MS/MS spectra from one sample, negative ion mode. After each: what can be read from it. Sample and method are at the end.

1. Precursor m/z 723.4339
59.0126 8
183.1387 100 C11H19O2-
207.1023 7 C12H15O3-
209.1195 7 C12H17O3-
227.1296 6 C12H19O4-
253.0931 7 C9H17O8-
277.2177 51 C18H29O2-
278.2213 17
279.2245 7
723.4329 81 C39H63O12- (precursor)
Tentative composition C39H63O12-. (p = 0.50). CE 27.5.

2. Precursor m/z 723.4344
59.0126 7
71.0127 6
101.0234 5
165.1280 10 C11H17O-
183.1387 73 C11H19O2-
227.1288 5 C12H19O4-
253.0931 6 C9H17O8-
277.2178 100 C18H29O2-
278.2212 9
723.4339 84 C39H63O12- (precursor)
Tentative composition C39H63O12-. (p = 0.50). CE 27.5.

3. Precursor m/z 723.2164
57.0334 15
61.9872 13
107.0129 22 C4HN3O-•
119.0494 39 C8H7O-
125.0237 14 C6H5O3-
151.0031 100
271.0617 58
579.1729 81
621.1838 38 C30H29N4O11-
723.2135 15 C34H35N4O14- (precursor)
Tentative composition C34H35N4O14-. (p = 0.58). CE 27.5.

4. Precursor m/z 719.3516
59.0127 16
61.9872 23
71.0127 12
101.0234 9
179.1076 9 C11H15O2-
197.1181 72 C11H17O3-
209.1182 74 C12H17O3-
687.3249 100 C33H51O15-
688.3277 19
719.3530 31 C34H55O16- (precursor)
Tentative composition C34H55O16-. (p = 0.59). CE 27.5.

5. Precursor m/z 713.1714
93.0336 54
117.0337 8 C8H5O-
137.0237 100 C7H5O3-
173.0240 5
175.0033 5
293.0462 39 C17H9O5-
335.0568 17 C19H11O6-
413.0886 31 C21H17O9-
455.0993 17 C23H19O10-
575.1415 19 C27H27O14-
Likely formula C34H34O17 ([M-H]-, ion C34H33O17-). (p = 0.81). CE 27.5.

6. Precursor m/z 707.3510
59.0126 20
71.0127 17
89.0234 15
101.0235 13
195.1390 12 C12H19O2-
291.1973 22 C18H27O3-
309.2077 100 C18H29O4-
310.2114 11
397.1360 14 C15H25O12-
415.1466 31 C15H27O13-
Tentative composition C33H55O16-. (p = 0.68). CE 27.5.

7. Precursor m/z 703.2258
57.0334 46
61.9872 84
99.0442 21 C5H7O2-
339.0878 22 C19H15O6-
367.0828 32 C20H15O7-
381.0983 19 C21H17O7-
382.1063 51 C21H18O7-•
397.1299 100 C22H21O7-
559.1832 49 C28H31O12-
601.1937 52 C30H33O13-
Tentative composition C34H39O16-. (p = 0.59). CE 27.5.

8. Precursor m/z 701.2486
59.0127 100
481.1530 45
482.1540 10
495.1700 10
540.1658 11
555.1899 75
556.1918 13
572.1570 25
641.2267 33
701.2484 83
Mass differences fit C2H4O2 to 641.2267, C6H10O4 to 555.1899. No formula scored well. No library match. CE 27.5.

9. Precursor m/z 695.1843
71.0127 11
72.9920 9
107.0129 17
119.0494 28 C8H7O-
125.0237 14 C6H5O3-
151.0031 85
271.0618 52 C15H11O5-
579.1730 100 C27H31O14-
580.1772 14
695.1808 12 C31H35O18- (precursor)
Likely formula C31H36O18 ([M-H]-, ion C31H35O18-). (p = 0.81). CE 27.5.

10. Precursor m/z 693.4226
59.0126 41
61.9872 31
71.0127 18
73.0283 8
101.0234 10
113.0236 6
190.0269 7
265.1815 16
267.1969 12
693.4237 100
Tentative composition C38H61O11-. CE 27.5.

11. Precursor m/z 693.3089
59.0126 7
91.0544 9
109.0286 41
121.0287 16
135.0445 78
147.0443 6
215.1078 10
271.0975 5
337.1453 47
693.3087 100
No formula scored well. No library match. CE 27.5.

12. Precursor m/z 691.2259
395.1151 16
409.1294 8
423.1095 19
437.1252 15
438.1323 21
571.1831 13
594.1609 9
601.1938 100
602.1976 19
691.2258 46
Tentative formulas, best first: C34H35N4O12- 0.30. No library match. CE 27.5.

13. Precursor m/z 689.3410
59.0127 34
61.9872 39
71.0127 77
171.1024 27 C9H15O3-
183.1386 35 C11H19O2-
207.1024 32 C12H15O3-
209.1181 80 C12H17O3-
225.1132 47 C12H17O4-
411.1378 18
689.3412 100 C33H53O15- (precursor)
Tentative composition C33H53O15-. (p = 0.81). CE 27.5.

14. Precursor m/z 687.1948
59.0126 7
71.0127 83
72.9920 15
115.0029 12 C4H3O4-
394.1060 16
409.1300 100
410.1330 11
571.1829 6
Tentative composition C34H31N4O12-. (p = 0.59). CE 27.5.

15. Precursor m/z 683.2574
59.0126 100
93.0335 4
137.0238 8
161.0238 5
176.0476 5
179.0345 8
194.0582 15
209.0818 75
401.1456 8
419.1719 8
Tentative composition C32H43O16-. CE 27.5.

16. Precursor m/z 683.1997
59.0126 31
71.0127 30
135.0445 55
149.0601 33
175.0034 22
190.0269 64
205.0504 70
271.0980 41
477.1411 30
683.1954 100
Tentative formulas, best first: C35H31N4O11- 0.11. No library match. CE 27.5.

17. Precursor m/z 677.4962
59.0127 2
71.0128 2
81.0335 8 C3H3N3-•
83.0492 18
96.9592 3
207.1499 2 C12H19N2O-
224.1772 3 C12H22N3O-
225.1609 14 C12H21N2O2-
451.3303 7 C24H43N4O4-
677.4983 100 C36H65N6O6- (precursor)
Tentative composition C36H65N6O6-. (p = 0.81). CE 27.5.

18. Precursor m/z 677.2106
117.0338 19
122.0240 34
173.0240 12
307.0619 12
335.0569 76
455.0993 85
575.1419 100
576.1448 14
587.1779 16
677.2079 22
No formula scored well. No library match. CE 27.5.

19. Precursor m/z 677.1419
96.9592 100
Reads as inorganic or metal-containing ion. (p = 0.65). CE 27.5.

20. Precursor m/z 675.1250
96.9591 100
Reads as inorganic or metal-containing ion. (p = 0.80). CE 27.5.

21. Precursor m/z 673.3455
59.0127 5
83.0492 4
209.1182 100 C12H17O3-
210.1215 5
227.1290 14 C12H19O4-
253.0932 6 C9H17O8-
Probably MGDG 24:4;O4, C33H54O14, as [M-H]-. (p = 0.75). CE 27.5.

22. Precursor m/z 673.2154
59.0126 100
71.0127 68
73.0284 62
83.0128 16
101.0235 49
125.0236 19 C6H5O3-
376.0965 25
391.1199 56
553.1729 66
613.1940 84 C25H37N6O6S3-
Tentative composition C27H41N6O8S3-. (p = 0.84). CE 27.5.

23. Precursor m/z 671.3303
59.0126 38
71.0127 19
101.0235 17 C4H5O3-
109.0650 27 C7H9O-
163.1125 19 C11H15O-
207.1025 70 C12H15O3-
209.1181 100 C12H17O3-
225.1133 33 C12H17O4-
365.1040 22 C21H17O6-
653.3179 16 C33H49O13-
Likely formula C33H52O14 ([M-H]-, ion C33H51O14-). (p = 0.78). CE 27.5.

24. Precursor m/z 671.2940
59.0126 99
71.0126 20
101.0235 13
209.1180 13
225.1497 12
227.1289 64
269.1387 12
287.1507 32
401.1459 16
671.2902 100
Tentative formulas, best first: C33H43N4O11- 0.09. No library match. CE 27.5.

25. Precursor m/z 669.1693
59.0126 8
123.0078 15
124.0159 33 C6H4O3-•
125.0238 27 C6H5O3-
149.0237 10 C8H5O3-
149.9953 49
168.0060 92 C7H4O5-•
169.0127 8
177.0190 7 C9H5O4-
669.1679 100 C29H33O18- (precursor)
Tentative composition C29H33O18-. (p = 0.58). CE 27.5.

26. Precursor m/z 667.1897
71.0126 6
371.0781 14 C19H15O8-
385.0942 7 C20H17O8-
399.0727 18 C20H15O9-
413.0886 19 C21H17O9-
414.0958 21 C21H18O9-•
547.1469 11 C26H27O13-
577.1573 100 C27H29O14-
578.1612 13
667.1889 62 C30H35O17- (precursor)
Tentative composition C30H35O17-. (p = 0.59). CE 27.5.

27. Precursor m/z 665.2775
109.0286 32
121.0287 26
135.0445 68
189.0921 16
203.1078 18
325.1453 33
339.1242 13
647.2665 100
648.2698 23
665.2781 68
Mass differences fit H2O to 647.2665. No formula scored well. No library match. CE 27.5.

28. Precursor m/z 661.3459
59.0126 52
71.0127 49
89.0234 49
101.0235 24
113.0235 22 C5H5O3-
179.0556 21 C6H11O6-
277.2178 100 C18H29O2-
323.0988 31 C12H19O10-
341.1096 61 C12H21O11-
601.3256 19 C30H49O12-
Tentative composition C32H53O14-. The call may need more than this one scan. (p = 0.58). CE 27.5.

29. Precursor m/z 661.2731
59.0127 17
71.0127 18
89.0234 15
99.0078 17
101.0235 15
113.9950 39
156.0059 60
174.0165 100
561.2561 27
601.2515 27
Mass differences fit C2H4O2 to 601.2515. No formula scored well. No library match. CE 27.5.

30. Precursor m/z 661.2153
295.0618 7 C17H11O5-
307.0619 18 C18H11O5-
350.1163 7
391.1194 5 C23H19O6-
408.1225 24 C23H20O7-•
409.1283 6
541.1727 13 C28H29O11-
571.1832 100 C29H31O12-
572.1865 14
661.2147 31 C32H37O15- (precursor)
Tentative composition C32H37O15-. (p = 0.59). CE 27.5.

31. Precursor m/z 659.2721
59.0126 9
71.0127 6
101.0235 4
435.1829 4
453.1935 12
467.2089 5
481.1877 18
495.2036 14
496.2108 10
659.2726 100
Tentative formulas, best first: C35H39N4O9- 0.10. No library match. CE 27.5.

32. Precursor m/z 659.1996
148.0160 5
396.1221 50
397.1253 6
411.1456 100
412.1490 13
Tentative formulas, best first: C33H31N4O11- 0.11. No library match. CE 27.5.

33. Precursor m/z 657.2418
59.0126 100
165.0188 31 C8H5O4-
179.0346 21 C9H7O4-
180.0425 25 C9H8O4-•
194.0583 12 C10H10O4-•
195.0660 40 C10H11O4-
209.0819 22 C11H13O4-
225.0769 73 C11H13O5-
387.1462 29 C21H23O7-
435.1671 27 C22H27O9-
Composition C30H41O16-; not identified further. (p = 0.99). CE 27.5.

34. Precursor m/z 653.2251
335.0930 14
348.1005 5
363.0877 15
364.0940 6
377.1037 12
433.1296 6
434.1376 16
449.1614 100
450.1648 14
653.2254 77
Tentative formulas, best first: C35H33N4O9- 0.09. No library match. CE 27.5.

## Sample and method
Organism listed for the study: Ormosia hosiei
MS platform: Q Exactive
Title: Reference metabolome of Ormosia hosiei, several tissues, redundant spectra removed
